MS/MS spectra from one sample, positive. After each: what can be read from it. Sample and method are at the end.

{"spectrum_id": "F1", "pepmass": 579.2933, "z": "1+", "MZ": [55.0547, 67.0544, 69.0701, 79.0545, 81.0700, 91.0541, 93.0700, 95.0855, 97.1013, 98.9842, 107.0852, 109.1013, 119.0852, 121.1015, 123.1168, 133.1010, 135.1166, 149.1326, 155.0104, 161.1321, 163.1483, 245.2261, 263.2372, 291.1635, 309.1715, 317.0639, 327.1851, 337.2733], "y": [3, 17, 7, 3, 29, 7, 4, 34, 3, 38, 6, 13, 4, 9, 9, 8, 3, 8, 100, 5, 4, 11, 18, 4, 14, 8, 4, 54], "assignment": ["", "C5H7+", "C5H9+", "", "C6H9+", "C7H7+", "C7H9+", "C7H11+", "", "H4O4P+", "C8H11+", "C8H13+", "", "C9H13+", "C9H15+", "C10H13+", "", "C11H17+", "C3H8O5P+", "C12H17+", "C12H19+", "C18H29+", "C18H31O+", "", "", "C9H18O10P+", "", "C21H37O3+"]}
Result: Tentative composition C27H48O11P+. Class: Glycerophospholipids. Confidence 0.81. Eluted at 6.9 min.

{"spectrum_id": "F2", "pepmass": 297.2422, "z": "1+", "MZ": [55.0547, 57.0703, 67.0546, 69.0700, 71.0859, 79.0544, 81.0700, 83.0858, 84.9596, 93.0699, 95.0855, 107.0852, 109.1011, 121.1010, 123.1171, 131.0856, 133.1012, 135.1165, 163.1483, 176.9383, 186.9227, 187.1482, 204.9332, 205.1591, 232.9280, 250.9388, 261.2211, 279.2322], "y": [21, 31, 34, 29, 26, 20, 57, 26, 33, 25, 66, 33, 29, 35, 13, 15, 16, 29, 17, 19, 9, 22, 24, 20, 100, 70, 36, 52], "assignment": ["C4H7+", "C4H9+", "C5H7+", "C5H9+", "C5H11+", "C6H7+", "C6H9+", "C6H11+", "", "C7H9+", "C7H11+", "C8H11+", "C8H13+", "C9H13+", "C9H15+", "C10H11+", "C10H13+", "C10H15+", "C12H19+", "", "", "", "", "", "", "", "C18H29O+ (2 H2O lost)", "C18H31O2+ (H2O lost)"]}
Result: Composition C18H33O3+; not identified further. Confidence 1.00. Eluted at 6.9 min.

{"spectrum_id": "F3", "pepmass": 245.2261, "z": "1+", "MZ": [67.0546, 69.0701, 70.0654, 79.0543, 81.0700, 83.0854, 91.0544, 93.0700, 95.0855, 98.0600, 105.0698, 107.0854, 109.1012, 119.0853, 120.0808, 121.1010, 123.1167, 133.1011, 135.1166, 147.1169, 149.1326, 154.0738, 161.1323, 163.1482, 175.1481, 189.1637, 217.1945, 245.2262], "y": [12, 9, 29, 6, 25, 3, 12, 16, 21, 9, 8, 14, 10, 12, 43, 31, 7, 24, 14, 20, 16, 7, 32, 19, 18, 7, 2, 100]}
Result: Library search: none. No formula scored well. Precursor loses C4H8 to 189.1637. Fragments with one fitting formula: 163.1482 C12H19+, 161.1323 C12H17+, 149.1326 C11H17+, 147.1169 C11H15+, 135.1166 C10H15+, 133.1011 C10H13+, 123.1167 C9H15+, 121.1010 C9H13+, 119.0853 C9H11+, 109.1012 C8H13+, 107.0854 C8H11+, 105.0698 C8H9+, 95.0855 C7H11+, 93.0700 C7H9+, 91.0544 C7H7+, 83.0854 C6H11+, 81.0700 C6H9+, 79.0543 C6H7+, 69.0701 C5H9+, 67.0546 C5H7+. Eluted at 6.9 min.

{"spectrum_id": "F4", "pepmass": 435.2714, "z": "1+", "MZ": [114.0838, 115.0363, 297.1334, 310.0300, 332.2319, 376.1140, 417.2608, 418.2635, 435.2715], "y": [2, 2, 2, 2, 2, 2, 56, 7, 100], "assignment": ["", "", "", "", "", "", "C23H38NaO5+ (H2O lost)", "", "precursor"]}
Result: Tentative composition C23H40NaO6+. Confidence 0.65. Eluted at 6.9 min.

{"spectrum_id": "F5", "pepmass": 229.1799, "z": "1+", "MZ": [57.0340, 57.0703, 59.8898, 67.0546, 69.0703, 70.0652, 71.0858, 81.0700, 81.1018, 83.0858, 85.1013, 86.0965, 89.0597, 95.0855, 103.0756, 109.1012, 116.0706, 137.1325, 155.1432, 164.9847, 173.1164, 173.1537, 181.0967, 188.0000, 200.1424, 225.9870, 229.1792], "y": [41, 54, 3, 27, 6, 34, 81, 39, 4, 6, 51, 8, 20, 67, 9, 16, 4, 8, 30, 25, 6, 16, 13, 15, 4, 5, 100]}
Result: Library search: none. No formula scored well. Fragments with one fitting formula: 173.1537 C10H21O2+, 155.1432 C10H19O+, 137.1325 C10H17+, 109.1012 C8H13+, 103.0756 C5H11O2+, 95.0855 C7H11+, 89.0597 C4H9O2+, 85.1013 C6H13+, 83.0858 C6H11+, 81.0700 C6H9+, 71.0858 C5H11+, 69.0703 C5H9+, 67.0546 C5H7+, 57.0703 C4H9+, 57.0340 C3H5O+. Eluted at 6.9 min.

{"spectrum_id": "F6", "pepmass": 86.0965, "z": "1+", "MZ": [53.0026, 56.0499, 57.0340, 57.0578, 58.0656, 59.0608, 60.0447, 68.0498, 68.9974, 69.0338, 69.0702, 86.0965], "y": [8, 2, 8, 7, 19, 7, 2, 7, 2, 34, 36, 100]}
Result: Ion C5H12N+, likely [M+H]+ of C5H11N; structure open. Eluted at 6.9 min.

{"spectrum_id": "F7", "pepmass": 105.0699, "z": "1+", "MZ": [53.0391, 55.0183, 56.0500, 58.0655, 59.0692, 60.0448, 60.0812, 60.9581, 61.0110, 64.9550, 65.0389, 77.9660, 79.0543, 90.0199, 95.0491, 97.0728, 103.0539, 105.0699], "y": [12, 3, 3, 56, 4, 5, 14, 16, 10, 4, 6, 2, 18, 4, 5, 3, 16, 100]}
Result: Tentative composition C8H9+. Eluted at 6.9 min.

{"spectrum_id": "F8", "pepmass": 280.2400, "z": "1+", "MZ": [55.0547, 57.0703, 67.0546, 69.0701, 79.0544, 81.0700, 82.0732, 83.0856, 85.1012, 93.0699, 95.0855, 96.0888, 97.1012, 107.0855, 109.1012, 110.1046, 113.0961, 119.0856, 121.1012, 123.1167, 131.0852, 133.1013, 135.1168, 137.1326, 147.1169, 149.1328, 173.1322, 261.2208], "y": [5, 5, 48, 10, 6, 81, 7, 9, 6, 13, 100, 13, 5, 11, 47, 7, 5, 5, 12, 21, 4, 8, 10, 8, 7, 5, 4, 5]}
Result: Tentative composition C16H35KN+. Another ion of the same compound would help confirm this. Eluted at 7.0 min.

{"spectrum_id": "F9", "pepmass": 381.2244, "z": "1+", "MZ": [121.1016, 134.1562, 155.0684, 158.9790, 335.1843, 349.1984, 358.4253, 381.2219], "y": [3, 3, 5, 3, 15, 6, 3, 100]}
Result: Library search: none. Formula candidates: C19H34NaO6+, score 0.12. Precursor loses CH4O to 349.1984. Fragments with one fitting formula: 121.1016 C9H13+. Eluted at 7.0 min.

{"spectrum_id": "F10", "pepmass": 498.2822, "z": "1+", "MZ": [57.0339, 57.0703, 60.0448, 67.0544, 69.0702, 71.0858, 81.0699, 83.0856, 85.1013, 86.0964, 88.0393, 95.0856, 97.1011, 98.9842, 104.1069, 105.1102, 106.0499, 109.1011, 123.1168, 155.0103, 173.0209, 184.0733, 185.0766, 239.2362, 313.2731, 314.2764, 326.2686, 393.2401], "y": [2, 16, 10, 3, 4, 13, 7, 6, 10, 6, 66, 10, 3, 9, 25, 6, 34, 6, 3, 36, 7, 28, 8, 5, 100, 12, 10, 13], "assignment": ["", "C4H9+", "C2H6NO+", "", "", "C5H11+", "C6H9+", "C6H11+", "C6H13+", "C5H12N+", "C3H6NO2+", "C7H11+", "", "H4O4P+", "C5H14NO+", "", "C3H8NO3+", "C8H13+", "", "C3H8O5P+", "C3H10O6P+", "C5H15NO4P+", "", "C16H31O+", "C19H37O3+", "", "C19H36NO3+", "C19H38O6P+"]}
Result: Tentatively the lipid LPS 16:0 (C22H44NO9P, [M+H]+). Confidence 0.61. Eluted at 7.0 min.

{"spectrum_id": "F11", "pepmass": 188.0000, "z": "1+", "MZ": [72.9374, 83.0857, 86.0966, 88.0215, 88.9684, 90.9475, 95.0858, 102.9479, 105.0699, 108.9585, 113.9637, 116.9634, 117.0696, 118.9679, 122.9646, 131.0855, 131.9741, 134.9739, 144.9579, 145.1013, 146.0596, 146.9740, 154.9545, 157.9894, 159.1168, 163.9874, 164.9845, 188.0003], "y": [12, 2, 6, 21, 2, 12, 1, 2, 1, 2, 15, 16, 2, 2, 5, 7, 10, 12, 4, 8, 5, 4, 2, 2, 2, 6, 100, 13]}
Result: Likely inorganic or metal-containing ion. Confidence 0.80. Eluted at 7.0 min.

{"spectrum_id": "F12", "pepmass": 339.2141, "z": "1+", "MZ": [55.0547, 57.0340, 57.0703, 67.0546, 69.0702, 71.0857, 79.0544, 81.0700, 82.0734, 83.0857, 93.0696, 95.0855, 96.0890, 97.1012, 99.0804, 107.0854, 109.1011, 110.1045, 111.1173, 121.1011, 123.1171, 135.1167, 149.1327, 198.1279, 219.2116, 247.1678, 339.2146], "y": [2, 3, 1, 3, 5, 2, 1, 5, 2, 3, 1, 5, 2, 2, 1, 1, 3, 1, 1, 2, 1, 2, 1, 12, 1, 1, 100], "assignment": ["C4H7+", "C3H5O+", "C4H9+", "C5H7+", "C5H9+", "C5H11+", "C6H7+", "C6H9+", "", "C6H11+", "C7H9+", "C7H11+", "", "C7H13+", "C6H11O+", "C8H11+", "C8H13+", "", "C8H15+", "C9H13+", "C9H15+", "C10H15+", "C11H17+", "", "C16H27+", "C14H24NaO2+ (C3H8O3 lost)", "precursor"]}
Result: Tentative composition C17H32NaO5+. Another ion of the same compound would help confirm this. Confidence 0.76. Eluted at 7.0 min.

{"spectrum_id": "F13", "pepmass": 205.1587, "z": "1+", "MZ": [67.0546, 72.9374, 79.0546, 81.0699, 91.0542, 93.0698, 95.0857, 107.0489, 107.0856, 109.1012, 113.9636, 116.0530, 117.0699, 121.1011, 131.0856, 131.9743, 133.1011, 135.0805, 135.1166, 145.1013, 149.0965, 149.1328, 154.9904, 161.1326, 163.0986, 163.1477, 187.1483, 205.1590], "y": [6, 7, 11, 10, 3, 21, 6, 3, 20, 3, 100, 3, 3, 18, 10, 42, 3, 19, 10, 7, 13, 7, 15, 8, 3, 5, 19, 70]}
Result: Composition C14H21O+; not identified further. Eluted at 7.0 min.

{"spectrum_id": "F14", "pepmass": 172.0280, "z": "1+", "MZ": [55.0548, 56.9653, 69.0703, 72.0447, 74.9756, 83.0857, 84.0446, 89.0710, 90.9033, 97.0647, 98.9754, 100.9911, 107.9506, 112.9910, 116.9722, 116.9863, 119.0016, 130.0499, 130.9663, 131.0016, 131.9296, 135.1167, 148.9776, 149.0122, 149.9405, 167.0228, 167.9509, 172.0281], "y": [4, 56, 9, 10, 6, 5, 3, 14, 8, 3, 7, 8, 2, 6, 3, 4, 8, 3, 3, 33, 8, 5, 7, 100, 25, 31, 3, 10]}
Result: Reads as calcium adduct ion (CaC6H9N2Na+). Confidence 0.75. Eluted at 7.0 min.

{"spectrum_id": "F15", "pepmass": 183.1743, "z": "1+", "MZ": [53.0027, 55.0547, 57.0704, 58.0737, 67.0546, 69.0702, 71.0858, 72.0890, 72.9374, 81.0700, 83.0856, 85.0649, 85.1013, 90.9478, 95.0855, 96.0889, 97.1012, 100.9567, 109.1012, 113.9637, 118.9674, 123.1168, 131.9742, 141.9593, 141.9833, 150.9573, 159.9691], "y": [1, 9, 100, 2, 17, 4, 44, 1, 3, 16, 8, 2, 18, 1, 35, 1, 3, 1, 13, 5, 13, 2, 2, 1, 5, 1, 2], "assignment": ["", "C4H7+", "C4H9+", "", "C5H7+", "", "C5H11+", "", "", "C6H9+", "C6H11+", "", "C6H13+ (C6H10O lost)", "", "C7H11+ (C5H12O lost)", "", "", "", "C8H13+ (C4H10O lost)", "", "", "", "", "", "", "", ""]}
Result: [M+H-H2O]+ of C12H24O2; probably Dodecanoic acid, CCCCCCCCCCCC(=O)O or a near isomer. Class: Fatty Acyls. Confidence 0.72. Eluted at 7.0 min.
Structure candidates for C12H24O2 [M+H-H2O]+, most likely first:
- Dodecanoic acid, CCCCCCCCCCCC(=O)O (0.72)
- other (0.28)

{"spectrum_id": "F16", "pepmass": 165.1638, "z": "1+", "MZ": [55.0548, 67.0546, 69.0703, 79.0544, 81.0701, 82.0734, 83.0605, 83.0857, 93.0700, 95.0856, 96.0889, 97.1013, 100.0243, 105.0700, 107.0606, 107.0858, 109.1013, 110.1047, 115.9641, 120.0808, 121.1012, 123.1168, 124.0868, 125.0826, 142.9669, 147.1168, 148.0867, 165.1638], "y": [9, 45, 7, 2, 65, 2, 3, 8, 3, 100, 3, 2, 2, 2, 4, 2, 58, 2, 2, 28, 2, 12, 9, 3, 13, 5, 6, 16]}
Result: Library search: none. Formula candidates: C12H21+, score 0.81. If C12H21+: peaks explained: 123.1168 C9H15+, 109.1013 C8H13+, 95.0856 C7H11+, 83.0857 C6H11+, 81.0701 C6H9+, 69.0703 C5H9+, 67.0546 C5H7+, 55.0548 C4H7+. Precursor loses C3H6 to 123.1168, C4H8 to 109.1013. Eluted at 7.0 min.

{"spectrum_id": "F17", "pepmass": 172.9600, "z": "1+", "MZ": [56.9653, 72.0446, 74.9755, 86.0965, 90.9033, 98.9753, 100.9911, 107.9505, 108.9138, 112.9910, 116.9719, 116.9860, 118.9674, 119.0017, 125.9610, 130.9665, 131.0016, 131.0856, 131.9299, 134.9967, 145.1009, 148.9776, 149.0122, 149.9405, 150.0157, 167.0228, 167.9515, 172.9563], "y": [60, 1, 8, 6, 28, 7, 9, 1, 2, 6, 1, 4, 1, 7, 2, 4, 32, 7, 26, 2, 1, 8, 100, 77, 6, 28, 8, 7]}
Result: Likely inorganic or metal-containing ion. Confidence 0.80. Eluted at 7.1 min.

{"spectrum_id": "F18", "pepmass": 555.2900, "z": "1+", "MZ": [50.9139, 57.0341, 57.0704, 67.0545, 69.0702, 71.0858, 81.0340, 81.0700, 83.0857, 85.1013, 95.0856, 97.1013, 98.9842, 109.0283, 109.1011, 123.1167, 137.1328, 155.0105, 225.0176, 239.2370, 257.1437, 275.1528, 313.2734, 314.2776, 317.0632, 393.2419, 401.2886, 408.3285], "y": [1, 2, 17, 3, 3, 13, 2, 7, 8, 11, 14, 3, 26, 2, 7, 3, 2, 100, 1, 6, 2, 2, 53, 6, 3, 2, 2, 2], "assignment": ["", "", "C4H9+", "", "", "C5H11+", "", "C6H9+", "C6H11+", "C6H13+", "C7H11+", "", "H4O4P+", "", "C8H13+", "", "", "C3H8O5P+", "", "C16H31O+", "", "", "C19H37O3+", "", "", "", "", ""]}
Result: Likely the lipid LPI 16:0 (C25H49O12P, [M+H-H2O]+). Confidence 0.83. Eluted at 7.1 min.

{"spectrum_id": "F19", "pepmass": 371.2793, "z": "1+", "MZ": [57.0340, 57.0703, 67.0545, 69.0702, 71.0495, 81.0701, 83.0858, 93.0699, 95.0856, 97.1012, 107.0854, 109.1013, 121.1012, 123.1169, 133.1010, 135.1166, 147.1169, 149.1327, 161.1329, 163.1479, 189.1634, 243.2106, 261.2208, 279.2320, 315.2538, 331.1876, 353.2691, 371.2792], "y": [33, 14, 49, 33, 19, 82, 28, 29, 100, 28, 28, 75, 50, 37, 18, 34, 31, 22, 17, 17, 16, 23, 29, 71, 23, 97, 63, 28], "assignment": ["C3H5O+", "C4H9+", "C5H7+", "C5H9+", "C4H7O+", "C6H9+", "C6H11+", "C7H9+", "C7H11+", "C7H13+", "C8H11+", "C8H13+", "C9H13+", "C9H15+", "C10H13+", "C10H15+", "C11H15+", "C11H17+", "C12H17+", "C12H19+", "C14H21+", "C18H27+", "C18H29O+", "C18H31O2+ (C3H8O3 lost)", "C18H35O4+ (C3H4O lost)", "", "C21H37O4+ (H2O lost)", "precursor"]}
Result: Composition C21H39O5+; not identified further. Confidence 0.99. Eluted at 7.1 min.

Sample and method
Organism: Escherichia coli
Mass spectrometer: Q Exactive
Preparation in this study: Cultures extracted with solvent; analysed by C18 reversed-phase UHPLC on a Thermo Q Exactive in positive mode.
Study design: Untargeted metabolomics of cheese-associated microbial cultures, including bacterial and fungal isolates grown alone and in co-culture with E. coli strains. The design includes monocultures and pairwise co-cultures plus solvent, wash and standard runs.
Method: C18 RP-UHPLC positive, Q Exactive
Study: cheese cultures - Jan 2018
MassIVE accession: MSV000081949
